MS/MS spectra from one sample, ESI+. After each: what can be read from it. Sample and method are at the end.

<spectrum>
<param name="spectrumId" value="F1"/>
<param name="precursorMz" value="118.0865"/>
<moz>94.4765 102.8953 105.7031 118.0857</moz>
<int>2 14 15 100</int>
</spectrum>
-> Tentative composition C5H12NO2+. This scan alone may not settle the call. Observed at 365 s.

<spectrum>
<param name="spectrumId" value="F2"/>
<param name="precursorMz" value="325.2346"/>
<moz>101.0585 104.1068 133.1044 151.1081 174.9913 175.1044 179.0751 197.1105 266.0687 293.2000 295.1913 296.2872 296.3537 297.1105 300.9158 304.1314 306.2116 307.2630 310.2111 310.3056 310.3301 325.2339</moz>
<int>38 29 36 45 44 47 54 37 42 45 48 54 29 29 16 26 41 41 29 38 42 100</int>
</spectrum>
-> Tentative composition C17H34NaO4+. This ion alone may not settle the call. Some main peaks are unassigned, so the spectrum may be mixed. Observed at 363 s.

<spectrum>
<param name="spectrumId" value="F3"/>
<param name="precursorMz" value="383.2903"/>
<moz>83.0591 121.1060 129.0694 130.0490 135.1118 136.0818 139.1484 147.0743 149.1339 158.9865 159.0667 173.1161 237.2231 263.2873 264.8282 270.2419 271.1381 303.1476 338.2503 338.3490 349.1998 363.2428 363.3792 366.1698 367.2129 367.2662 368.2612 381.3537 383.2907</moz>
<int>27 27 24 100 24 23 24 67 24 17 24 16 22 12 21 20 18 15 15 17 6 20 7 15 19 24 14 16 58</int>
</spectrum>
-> A weak lead: FA 16:1 amide of glutamine, C21H38N2O4, [M+H]+. Observed at 363 s.

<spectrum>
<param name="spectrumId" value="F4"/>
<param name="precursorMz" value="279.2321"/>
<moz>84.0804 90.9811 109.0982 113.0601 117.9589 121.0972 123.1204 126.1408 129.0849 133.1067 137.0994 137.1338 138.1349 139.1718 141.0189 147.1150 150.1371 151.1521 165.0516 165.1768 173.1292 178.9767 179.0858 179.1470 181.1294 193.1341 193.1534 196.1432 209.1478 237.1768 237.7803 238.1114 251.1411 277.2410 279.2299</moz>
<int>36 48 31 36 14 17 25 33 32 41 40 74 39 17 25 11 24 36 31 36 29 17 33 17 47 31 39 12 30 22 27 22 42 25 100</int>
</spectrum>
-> Small ions: 137.1338 C10H17+. Observed at 368 s.

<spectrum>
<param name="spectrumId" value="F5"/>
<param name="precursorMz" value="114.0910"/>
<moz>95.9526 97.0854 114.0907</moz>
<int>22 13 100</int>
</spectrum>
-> Composition C6H12NO+; not identified further. This scan alone may not settle the call. Observed at 352 s.

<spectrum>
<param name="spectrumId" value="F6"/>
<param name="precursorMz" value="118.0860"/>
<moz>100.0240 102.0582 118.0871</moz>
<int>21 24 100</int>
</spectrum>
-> Tentative composition C5H12NO2+. This scan alone may not settle the call. Observed at 368 s.

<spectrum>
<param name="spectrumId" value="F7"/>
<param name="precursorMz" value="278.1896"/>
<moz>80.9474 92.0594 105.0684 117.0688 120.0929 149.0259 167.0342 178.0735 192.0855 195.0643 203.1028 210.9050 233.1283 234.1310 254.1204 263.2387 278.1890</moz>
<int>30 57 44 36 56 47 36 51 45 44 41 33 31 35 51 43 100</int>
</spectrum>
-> Tentative composition C20H24N+. This scan alone may not settle the call. Some main peaks are unassigned, so the spectrum may be mixed. Observed at 352 s.

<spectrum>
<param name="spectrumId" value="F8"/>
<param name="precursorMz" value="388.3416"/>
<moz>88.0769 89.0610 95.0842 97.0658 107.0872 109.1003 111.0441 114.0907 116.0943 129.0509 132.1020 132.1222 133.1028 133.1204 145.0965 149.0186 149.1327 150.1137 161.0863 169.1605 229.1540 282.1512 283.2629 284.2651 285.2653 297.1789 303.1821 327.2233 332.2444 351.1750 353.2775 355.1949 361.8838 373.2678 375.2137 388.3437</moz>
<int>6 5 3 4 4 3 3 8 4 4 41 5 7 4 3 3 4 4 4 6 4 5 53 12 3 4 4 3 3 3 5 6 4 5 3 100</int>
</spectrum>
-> Tentative composition C22H46NO4+. Confidence 0.59. Observed at 373 s.
Peak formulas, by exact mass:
  88.0769 = C4H10NO+
  95.0842 = C7H11+
  97.0658 = C6H9O+
  109.1003 = C8H13+
  111.0441 = C6H7O2+
  114.0907 = C6H12NO+
  132.1020 = C6H14NO2+
  149.1327 = C11H17+
  150.1137 = C6H16NO3+
  283.2629 = C18H35O2+
  388.3437 = C22H46NO4+ (precursor)

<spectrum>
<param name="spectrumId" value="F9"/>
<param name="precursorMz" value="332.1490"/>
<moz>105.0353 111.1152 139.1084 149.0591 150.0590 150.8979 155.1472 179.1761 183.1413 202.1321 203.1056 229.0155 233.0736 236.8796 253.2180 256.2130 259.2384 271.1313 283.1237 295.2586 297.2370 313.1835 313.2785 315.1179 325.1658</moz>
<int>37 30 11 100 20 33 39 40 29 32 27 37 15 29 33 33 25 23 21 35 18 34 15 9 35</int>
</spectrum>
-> Tentative composition C18H22NO5+. Some main peaks are unassigned, so the spectrum may be mixed. Observed at 360 s.

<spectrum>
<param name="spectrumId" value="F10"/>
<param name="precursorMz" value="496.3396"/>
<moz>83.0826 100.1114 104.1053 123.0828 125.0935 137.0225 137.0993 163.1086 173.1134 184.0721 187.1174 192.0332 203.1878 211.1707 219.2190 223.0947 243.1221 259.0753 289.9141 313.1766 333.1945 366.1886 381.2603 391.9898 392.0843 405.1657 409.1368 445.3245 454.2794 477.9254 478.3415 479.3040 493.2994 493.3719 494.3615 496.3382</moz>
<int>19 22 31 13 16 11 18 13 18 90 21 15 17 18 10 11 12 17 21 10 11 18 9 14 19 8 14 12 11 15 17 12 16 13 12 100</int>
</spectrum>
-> Tentative composition C24H51NO7P+. Observed at 364 s.

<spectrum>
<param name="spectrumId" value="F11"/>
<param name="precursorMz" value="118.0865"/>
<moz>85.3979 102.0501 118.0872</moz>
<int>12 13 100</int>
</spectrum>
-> Composition C5H12NO2+; not identified further. This scan alone may not settle the call. Observed at 356 s.

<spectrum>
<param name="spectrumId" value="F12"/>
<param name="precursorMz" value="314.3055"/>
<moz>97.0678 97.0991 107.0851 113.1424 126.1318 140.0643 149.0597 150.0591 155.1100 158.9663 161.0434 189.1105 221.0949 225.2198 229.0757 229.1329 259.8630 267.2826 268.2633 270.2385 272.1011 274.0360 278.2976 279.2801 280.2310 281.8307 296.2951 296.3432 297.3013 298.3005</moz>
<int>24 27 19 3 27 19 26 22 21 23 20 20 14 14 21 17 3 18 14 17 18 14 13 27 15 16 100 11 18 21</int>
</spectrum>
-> Composition C19H40NO2+; not identified further. Some main peaks are unassigned, so the spectrum may be mixed. Observed at 358 s.

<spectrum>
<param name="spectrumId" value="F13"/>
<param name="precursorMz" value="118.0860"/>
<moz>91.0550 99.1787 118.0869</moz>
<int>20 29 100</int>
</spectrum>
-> Tentative composition C5H12NO2+. This scan alone may not settle the call. Observed at 354 s.

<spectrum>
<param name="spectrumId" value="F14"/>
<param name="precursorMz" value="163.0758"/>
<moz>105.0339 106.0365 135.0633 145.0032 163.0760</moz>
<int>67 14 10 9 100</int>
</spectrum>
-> C10H11O2+; most likely C10H10O2 as [M+H]+. No structure assigned. Confidence 0.89. Observed at 367 s.
Peak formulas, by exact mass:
  105.0339 = C7H5O+ (C3H6O lost)
  163.0760 = C10H11O2+ (precursor)
Structure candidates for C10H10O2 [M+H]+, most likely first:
  Benzoylacetone, CC(=O)CC(=O)c1ccccc1 0.30
  Allyl benzoate, C=CCOC(=O)c1ccccc1 0.11
  1-(7-methoxycyclohepta-1,3,4,6-tetraen-1-yl)ethanone, COC1=CC=C=CC=C1C(C)=O 0.06
  not listed 0.53

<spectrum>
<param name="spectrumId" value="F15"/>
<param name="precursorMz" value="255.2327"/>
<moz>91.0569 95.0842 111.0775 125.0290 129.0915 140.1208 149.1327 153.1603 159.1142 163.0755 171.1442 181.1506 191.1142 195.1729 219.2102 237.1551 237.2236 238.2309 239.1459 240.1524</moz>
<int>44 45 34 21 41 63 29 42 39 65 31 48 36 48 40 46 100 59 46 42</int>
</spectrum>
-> Tentative composition C16H31O2+. Some main peaks are unassigned, so the spectrum may be mixed. Observed at 358 s.

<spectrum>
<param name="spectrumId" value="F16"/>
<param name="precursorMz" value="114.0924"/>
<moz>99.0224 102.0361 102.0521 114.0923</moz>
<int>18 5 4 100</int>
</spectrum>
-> Tentative composition C6H12NO+. This scan alone may not settle the call. Observed at 365 s.

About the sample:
Sample origin: Homo sapiens
MS platform: maXis
Treatment: personal products resumed
Clinical group: healthy
Method: C18 positive ESI, maXis Q-TOF
Material: skin swab, Foot
Time: week 9
Title: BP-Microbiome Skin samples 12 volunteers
